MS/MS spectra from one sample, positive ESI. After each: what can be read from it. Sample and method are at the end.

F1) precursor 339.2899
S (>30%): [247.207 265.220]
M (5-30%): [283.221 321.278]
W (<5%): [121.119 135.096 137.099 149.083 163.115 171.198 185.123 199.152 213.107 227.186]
Best ion formula, uncertain: C21H39O3+. Much of the strong signal is not assigned to this ion. Retention 24.3 min.

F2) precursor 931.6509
S (>30%): [466.307 [C26H45NO4P+]]
M (5-30%): [448.341 [C27H46NO4+] 913.577 914.299]
W (<5%): [423.369 504.547 560.805 811.743 870.683 871.622 895.278 900.566 904.733 914.996]
Best ion formula, uncertain: C46H97N2O12P2+. Another ion of the same compound would help confirm this. Retention 24.7 min.

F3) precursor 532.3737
S (>30%): [104.107 [C5H14NO+] 473.299 [C23H47NaO6P+ (C3H9N lost)] 532.373 [C26H56NNaO6P+ precursor]]
C26H56NNaO6P+; most likely C26H56NO6P as [M+Na]+. No structure assigned. Likely class: Glycerophospholipids. Retention 24.7 min.

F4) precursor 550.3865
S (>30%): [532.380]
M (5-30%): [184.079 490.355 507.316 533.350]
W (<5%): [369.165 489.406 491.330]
Best ion formula, uncertain: C28H57NO7P+. Retention 24.8 min.

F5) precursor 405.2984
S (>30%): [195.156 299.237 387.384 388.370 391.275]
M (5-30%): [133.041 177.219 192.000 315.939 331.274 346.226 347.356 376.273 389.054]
The ion is C23H42NaO4+. Another ion of the same compound would help confirm this. Retention 25.2 min.

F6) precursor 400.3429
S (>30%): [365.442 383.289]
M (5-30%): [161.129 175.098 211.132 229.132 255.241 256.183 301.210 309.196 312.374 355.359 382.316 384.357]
Best ion formula, uncertain: C23H46NO4+. Much of the strong signal is not assigned to this ion. Retention 25.3 min.

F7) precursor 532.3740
S (>30%): [104.107 [C5H14NO+] 473.299 [C23H47NaO6P+ (C3H9N lost)]]
M (5-30%): [532.373 [C26H56NNaO6P+ precursor]]
Likely the lipid PC O-18:0 (C26H56NO6P, [M+Na]+). Retention 25.6 min.

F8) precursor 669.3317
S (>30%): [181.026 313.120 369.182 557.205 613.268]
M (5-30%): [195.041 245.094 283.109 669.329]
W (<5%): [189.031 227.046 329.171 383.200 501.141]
Losses from the precursor: C4H8 to 613.268. Ranked ion formulas (unconfirmed): C41H46N2NaO5+ 0.12. Retention 26.1 min.

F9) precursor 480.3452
S (>30%): [462.311]
M (5-30%): [326.319 463.432]
W (<5%): [308.242 339.290 [C21H39O3+] 437.109]
The ion is C24H51NO6P+. Likely class: Glycerophospholipids. A better scan would help confirm this. Retention 26.8 min.

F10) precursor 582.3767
S (>30%): [106.050 [C3H8NO3+] 397.367 [C25H49O3+]]
M (5-30%): [155.010 [C3H8O5P+] 173.021 [C3H10O6P+] 315.226 410.363 [C25H48NO3+] 526.183]
W (<5%): [95.086 98.984 109.102 393.084 394.087 426.718 470.121]
Tentatively the lipid LPS 22:0 (C28H56NO9P, [M+H]+). Retention 26.9 min.

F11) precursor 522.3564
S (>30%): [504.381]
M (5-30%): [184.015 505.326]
The ion is C26H53NO7P+. A better scan would help confirm this. Much of the strong signal is not assigned to this ion. Retention 28.1 min.

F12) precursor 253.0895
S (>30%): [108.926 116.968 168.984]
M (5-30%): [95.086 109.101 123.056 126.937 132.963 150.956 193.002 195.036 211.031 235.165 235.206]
Low-mass fragments fit 123.056 C6H7N2O+, 109.101 C8H13+, 95.086 C7H11+. Retention 28.2 min.

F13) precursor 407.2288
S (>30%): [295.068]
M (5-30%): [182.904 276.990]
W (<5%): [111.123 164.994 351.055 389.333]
The ion is C20H39O4S2+. A better scan would help confirm this. Much of the strong signal is not assigned to this ion. Retention 28.5 min.

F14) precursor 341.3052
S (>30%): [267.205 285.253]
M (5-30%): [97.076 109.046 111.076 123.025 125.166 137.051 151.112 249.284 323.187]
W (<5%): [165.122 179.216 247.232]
Best ion formula, uncertain: C21H41O3+. A better scan would help confirm this. Retention 28.6 min.

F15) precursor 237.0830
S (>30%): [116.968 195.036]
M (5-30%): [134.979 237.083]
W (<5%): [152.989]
Probably not a sample metabolite as such: calcium adduct ion, CaC8H21O3S+. Retention 28.6 min.

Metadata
Sample origin: Homo sapiens
Acquired on: LTQ Orbitrap Velos
Preparation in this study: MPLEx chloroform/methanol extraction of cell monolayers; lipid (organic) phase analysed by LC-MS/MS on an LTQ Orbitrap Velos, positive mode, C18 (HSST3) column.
Treatment: mock infection
Strain: Calu-3
Time: 36 h
Method: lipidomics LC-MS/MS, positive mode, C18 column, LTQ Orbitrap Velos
Material: cultured lung cells, lipid extract
Extract: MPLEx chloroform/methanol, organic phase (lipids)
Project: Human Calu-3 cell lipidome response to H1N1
Keywords: omics, lipidomics, H7N9
